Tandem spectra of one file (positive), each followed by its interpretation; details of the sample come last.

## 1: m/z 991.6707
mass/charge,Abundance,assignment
478.391,18,C29H52NO4+
496.421,100,
497.307,8,
510.406,7,C30H57NO3P+
599.483,30,
Call: Composition C48H101N2O14P2+; not identified further. This scan alone may not settle the call. Retention time: 7.6 min.

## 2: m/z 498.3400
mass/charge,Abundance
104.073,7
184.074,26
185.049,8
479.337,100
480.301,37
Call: Best ion formula, uncertain: C27H48NO7+. This scan alone may not settle the call. Much of the strong signal is not assigned to this ion. Retention time: 7.6 min.

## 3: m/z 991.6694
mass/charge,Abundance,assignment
478.302,17,C23H44NO9+
496.311,100,
510.330,7,
599.395,37,C28H61N2O7P2+
Call: Composition C48H101N2O14P2+; not identified further. This scan alone may not settle the call. Retention time: 7.7 min.

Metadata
MS platform: LTQ Velos ETD
Sample: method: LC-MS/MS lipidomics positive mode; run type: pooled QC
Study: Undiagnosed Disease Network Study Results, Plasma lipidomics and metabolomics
